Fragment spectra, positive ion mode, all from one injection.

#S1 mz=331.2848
> '149.0604','999'
> '239.2364','574' "C16H31O+ loss of C3H8O3"
> '313.2739','421' "C19H37O3+ loss of H2O"
> '95.0857','119' "C7H11+"
> '240.2412','93'
> '314.2781','75'
> '123.1158','71' "C9H15+"
> '150.0644','57'
> '137.1322','57' "C10H17+"
> '83.0847','56' "C6H11+"
> '109.1008','54' "C8H13+"
> '85.1005','51' "C6H13+"
> '257.2415','43'
> '105.0319','41'
> '275.2569','40'
> '151.1496','32'
> '97.1013','31'
> '75.0437','30'
> '221.2240','29'
> '139.1464','29'
> '315.1301','27'
> '187.1709','22'
> '157.1678','22'
ID: Composition C19H39O4+; not identified further. Class: Glycerolipids. (p = 1.00). Retention time: 7.3 min.

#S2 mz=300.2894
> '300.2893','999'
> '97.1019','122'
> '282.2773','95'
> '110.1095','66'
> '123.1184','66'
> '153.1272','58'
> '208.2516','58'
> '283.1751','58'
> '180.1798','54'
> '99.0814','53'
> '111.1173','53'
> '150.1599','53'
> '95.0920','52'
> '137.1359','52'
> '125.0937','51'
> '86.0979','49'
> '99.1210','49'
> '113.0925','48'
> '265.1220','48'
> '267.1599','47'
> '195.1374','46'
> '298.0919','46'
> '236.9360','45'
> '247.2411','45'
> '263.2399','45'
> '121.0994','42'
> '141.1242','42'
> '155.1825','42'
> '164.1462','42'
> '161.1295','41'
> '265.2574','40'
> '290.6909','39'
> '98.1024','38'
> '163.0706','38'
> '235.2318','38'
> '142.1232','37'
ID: Composition C18H38NO2+; not identified further. Retention time: 7.3 min.

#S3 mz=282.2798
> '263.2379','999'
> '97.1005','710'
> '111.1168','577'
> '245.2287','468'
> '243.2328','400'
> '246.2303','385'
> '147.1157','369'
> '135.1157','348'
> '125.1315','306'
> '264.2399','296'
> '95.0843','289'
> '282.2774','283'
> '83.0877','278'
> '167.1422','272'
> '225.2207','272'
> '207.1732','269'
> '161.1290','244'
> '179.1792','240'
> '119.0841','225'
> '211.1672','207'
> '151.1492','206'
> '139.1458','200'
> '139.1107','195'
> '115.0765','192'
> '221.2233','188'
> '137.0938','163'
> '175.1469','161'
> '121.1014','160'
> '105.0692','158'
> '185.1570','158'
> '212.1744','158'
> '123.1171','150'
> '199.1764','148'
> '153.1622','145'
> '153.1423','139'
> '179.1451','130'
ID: Ion formula probably C18H36NO+. Retention time: 7.4 min.

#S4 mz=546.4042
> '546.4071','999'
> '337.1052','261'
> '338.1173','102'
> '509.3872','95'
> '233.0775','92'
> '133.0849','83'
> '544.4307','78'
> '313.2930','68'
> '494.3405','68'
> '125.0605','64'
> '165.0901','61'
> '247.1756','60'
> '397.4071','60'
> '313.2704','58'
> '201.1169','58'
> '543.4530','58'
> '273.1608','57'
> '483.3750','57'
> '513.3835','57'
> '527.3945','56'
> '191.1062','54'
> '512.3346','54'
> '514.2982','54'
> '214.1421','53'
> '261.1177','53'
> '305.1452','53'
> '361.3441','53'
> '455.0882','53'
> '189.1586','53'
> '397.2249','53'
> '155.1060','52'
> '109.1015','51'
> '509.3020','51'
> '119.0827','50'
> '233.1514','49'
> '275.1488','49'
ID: Fragments with one fitting formula: 125.0605 C7H9O2+, 109.1015 C8H13+. No confident formula. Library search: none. Retention time: 7.4 min.

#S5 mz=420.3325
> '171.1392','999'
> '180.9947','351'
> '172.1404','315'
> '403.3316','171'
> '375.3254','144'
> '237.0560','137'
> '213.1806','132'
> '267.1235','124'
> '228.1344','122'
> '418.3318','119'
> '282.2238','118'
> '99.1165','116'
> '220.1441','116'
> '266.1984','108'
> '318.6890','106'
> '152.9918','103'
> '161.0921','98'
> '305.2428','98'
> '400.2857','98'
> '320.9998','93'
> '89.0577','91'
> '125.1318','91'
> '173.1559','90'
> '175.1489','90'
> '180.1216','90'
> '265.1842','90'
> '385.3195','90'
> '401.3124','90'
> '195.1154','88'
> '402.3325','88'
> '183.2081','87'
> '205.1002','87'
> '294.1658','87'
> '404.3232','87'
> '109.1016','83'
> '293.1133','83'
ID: Ion formula probably C22H46NO6+. Retention time: 7.5 min.

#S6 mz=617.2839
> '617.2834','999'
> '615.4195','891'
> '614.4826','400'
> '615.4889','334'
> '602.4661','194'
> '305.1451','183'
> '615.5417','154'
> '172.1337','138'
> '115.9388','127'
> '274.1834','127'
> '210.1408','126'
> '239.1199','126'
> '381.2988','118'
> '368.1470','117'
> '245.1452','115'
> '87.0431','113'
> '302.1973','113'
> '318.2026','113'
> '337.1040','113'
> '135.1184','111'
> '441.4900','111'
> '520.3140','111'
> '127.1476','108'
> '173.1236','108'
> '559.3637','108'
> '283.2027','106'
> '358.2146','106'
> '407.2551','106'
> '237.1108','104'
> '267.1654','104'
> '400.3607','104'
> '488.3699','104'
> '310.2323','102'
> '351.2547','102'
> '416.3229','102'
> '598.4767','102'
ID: Fragments with one fitting formula: 172.1337 C9H18NO2+, 127.1476 C9H19+, 87.0431 C4H7O2+. No confident formula. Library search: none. Retention time: 7.5 min.

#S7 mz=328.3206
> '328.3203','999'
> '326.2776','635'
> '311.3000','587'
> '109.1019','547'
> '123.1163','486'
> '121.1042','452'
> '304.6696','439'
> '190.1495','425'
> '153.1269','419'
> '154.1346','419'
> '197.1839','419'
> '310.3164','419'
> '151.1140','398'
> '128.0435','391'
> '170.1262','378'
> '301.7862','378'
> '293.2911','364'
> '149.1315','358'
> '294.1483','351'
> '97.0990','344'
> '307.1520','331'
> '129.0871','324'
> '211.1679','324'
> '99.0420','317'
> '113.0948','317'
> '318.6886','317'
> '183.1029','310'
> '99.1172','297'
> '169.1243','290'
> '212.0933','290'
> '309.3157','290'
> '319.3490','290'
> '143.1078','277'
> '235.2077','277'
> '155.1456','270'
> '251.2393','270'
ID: Ion formula probably C20H42NO2+. This scan alone may not settle the call. Much of the strong signal is not assigned to this ion. Retention time: 7.6 min.

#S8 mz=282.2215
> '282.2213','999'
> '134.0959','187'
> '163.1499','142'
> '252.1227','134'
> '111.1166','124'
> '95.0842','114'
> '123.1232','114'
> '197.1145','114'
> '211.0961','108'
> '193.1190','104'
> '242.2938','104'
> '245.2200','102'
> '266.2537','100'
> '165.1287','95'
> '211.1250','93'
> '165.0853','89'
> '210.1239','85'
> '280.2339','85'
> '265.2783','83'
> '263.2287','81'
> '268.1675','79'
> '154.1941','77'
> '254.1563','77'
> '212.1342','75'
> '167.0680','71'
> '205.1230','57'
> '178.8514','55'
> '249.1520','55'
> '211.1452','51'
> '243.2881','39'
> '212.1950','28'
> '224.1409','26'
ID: Ion formula probably C20H28N+. Retention time: 7.6 min.

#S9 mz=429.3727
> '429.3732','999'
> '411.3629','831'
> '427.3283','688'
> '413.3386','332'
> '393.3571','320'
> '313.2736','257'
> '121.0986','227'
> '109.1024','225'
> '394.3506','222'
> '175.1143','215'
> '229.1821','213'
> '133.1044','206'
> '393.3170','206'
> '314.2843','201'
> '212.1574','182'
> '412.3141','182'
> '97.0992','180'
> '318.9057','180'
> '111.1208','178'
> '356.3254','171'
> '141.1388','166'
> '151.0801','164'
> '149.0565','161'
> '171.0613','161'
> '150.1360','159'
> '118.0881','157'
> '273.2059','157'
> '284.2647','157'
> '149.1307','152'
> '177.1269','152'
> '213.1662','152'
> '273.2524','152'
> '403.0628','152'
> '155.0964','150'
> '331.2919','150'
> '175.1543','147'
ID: Composition C29H49O2+; not identified further. Much of the strong signal is not assigned to this ion. Retention time: 7.6 min.

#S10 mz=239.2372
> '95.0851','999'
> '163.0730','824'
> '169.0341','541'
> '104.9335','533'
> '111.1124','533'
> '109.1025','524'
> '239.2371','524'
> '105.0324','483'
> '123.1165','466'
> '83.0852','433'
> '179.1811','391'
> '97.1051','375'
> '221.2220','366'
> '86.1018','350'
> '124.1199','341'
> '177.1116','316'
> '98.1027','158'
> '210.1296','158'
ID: C16H31O+; most likely C16H30O as [M+H]+. No structure assigned. Retention time: 7.8 min.

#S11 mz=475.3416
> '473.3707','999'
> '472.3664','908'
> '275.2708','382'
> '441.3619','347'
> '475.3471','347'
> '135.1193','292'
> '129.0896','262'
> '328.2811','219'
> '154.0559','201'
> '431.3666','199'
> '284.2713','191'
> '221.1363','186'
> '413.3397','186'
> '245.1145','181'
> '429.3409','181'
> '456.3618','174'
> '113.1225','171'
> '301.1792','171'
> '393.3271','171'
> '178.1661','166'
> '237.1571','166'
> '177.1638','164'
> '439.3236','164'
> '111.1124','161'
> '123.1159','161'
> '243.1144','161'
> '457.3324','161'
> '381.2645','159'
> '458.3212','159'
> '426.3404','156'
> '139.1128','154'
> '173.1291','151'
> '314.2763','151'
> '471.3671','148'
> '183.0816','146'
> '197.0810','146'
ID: Ion formula probably C29H47O5+. Much of the strong signal is not assigned to this ion. Retention time: 7.8 min.

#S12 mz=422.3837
> '405.3571','999' "C23H49O5+ loss of NH3"
> '195.1219','332' "C8H19O5+"
> '406.3587','184'
> '89.0626','110'
> '196.1237','84'
> '180.9881','79'
> '163.1446','75'
> '171.1377','75' "C10H19O2+"
> '172.1407','70'
> '177.1147','70'
> '133.0844','67'
> '137.8168','67'
> '375.3249','67'
> '207.0118','65'
> '135.0968','64'
> '135.1173','61' "C10H15+"
> '162.9838','61'
> '311.1331','60'
> '367.1827','60'
> '107.0845','57'
> '199.0335','57'
> '318.2844','57'
> '404.4642','56'
> '111.0411','54'
> '176.8233','54'
> '99.0777','53'
> '105.0332','53'
> '363.3232','52'
> '335.2869','51'
> '133.0446','51'
> '255.0568','51'
> '263.2293','50'
> '112.9301','49'
> '149.1365','49'
> '362.3222','49'
> '151.0958','48' "C6H15O4+"
ID: Ion formula probably C23H52NO5+. (p = 0.57). Retention time: 7.8 min.
Chance of each structure for C23H48O5 [M+NH4]+: 2-[2-[2-(2-pentadecoxyethoxy)ethoxy]ethoxy]ethanol, CCCCCCCCCCCCCCCOCCOCCOCCOCCO: 0.38; none of these: 0.62

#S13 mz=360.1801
> '163.0754','999' "C10H11O2+"
> '105.0331','271' "C7H5O+"
> '164.0773','162'
> '341.3077','98'
> '151.0979','53'
> '358.2990','41'
> '132.1039','39'
> '341.3379','39'
> '342.3082','39'
> '104.9721','33'
> '127.1496','32'
> '156.8738','32'
> '119.0871','31'
> '89.0583','29'
> '267.2714','29'
> '133.1340','28'
> '96.0871','28'
> '260.7614','28'
> '150.0604','27'
> '344.1643','27'
> '102.9817','26'
> '277.1805','26'
> '97.0638','25'
> '93.0637','24'
> '109.1015','24'
> '123.1297','24'
> '219.0335','24'
> '321.2632','24'
> '339.2295','24'
> '284.2711','23'
> '337.2042','23'
> '299.2640','22'
> '106.0360','21'
> '268.2682','21'
> '99.0876','20'
> '136.8896','20'
ID: Composition C20H26NO5+; not identified further. This scan alone may not settle the call. (p = 0.96). Retention time: 7.8 min.

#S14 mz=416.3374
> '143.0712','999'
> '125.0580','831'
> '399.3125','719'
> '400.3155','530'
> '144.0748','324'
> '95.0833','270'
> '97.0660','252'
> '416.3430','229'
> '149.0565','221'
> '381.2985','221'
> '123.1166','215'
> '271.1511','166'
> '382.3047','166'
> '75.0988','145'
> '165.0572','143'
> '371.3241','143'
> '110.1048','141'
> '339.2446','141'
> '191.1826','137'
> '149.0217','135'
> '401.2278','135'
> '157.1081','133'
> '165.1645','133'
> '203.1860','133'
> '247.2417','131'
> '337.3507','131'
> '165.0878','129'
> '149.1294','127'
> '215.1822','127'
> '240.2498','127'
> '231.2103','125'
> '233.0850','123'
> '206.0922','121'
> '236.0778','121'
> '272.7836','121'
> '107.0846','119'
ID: Ion formula probably C23H46NO5+. This scan alone may not settle the call. Retention time: 7.8 min.

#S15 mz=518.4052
> '227.1288','999' "C12H19O4+"
> '245.1392','935' "C12H21O5+"
> '313.2740','889' "C19H37O3+"
> '483.3664','625' "C28H51O6+ loss of H2O + NH3"
> '309.2787','394' "C20H37O2+"
> '189.1125','382' "C9H17O4+"
> '228.1325','279'
> '246.1385','244'
> '243.1205','196'
> '481.3541','189'
> '232.1269','166'
> '314.2793','163'
> '484.3708','155'
> '125.0970','147' "C8H13O+"
> '109.1037','115'
> '315.2806','107'
> '190.1141','103'
> '507.8515','97'
> '171.1012','96' "C9H15O3+"
> '123.0788','93'
> '209.0763','87'
> '515.4005','85'
> '240.2365','84'
> '239.2359','81' "C16H31O+"
> '255.1428','79' "C10H23O7+"
> '257.2446','73'
> '516.3928','72'
> '298.1683','65'
> '325.1552','65'
> '126.0974','57'
> '187.0948','57'
> '377.2038','57'
> '139.1479','56' "C10H19+"
> '177.1182','56'
> '189.1396','56'
> '232.1572','56'
ID: Ion formula probably C28H56NO7+. Retention time: 7.9 min.

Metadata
Organism: Homo sapiens
Acquired on: maXis
Preparation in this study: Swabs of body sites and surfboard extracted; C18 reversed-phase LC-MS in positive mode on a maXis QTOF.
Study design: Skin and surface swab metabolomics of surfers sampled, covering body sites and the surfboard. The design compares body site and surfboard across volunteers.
Material: skin swab: Foot
Method: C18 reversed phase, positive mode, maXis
Title: Surferbiome Ireland
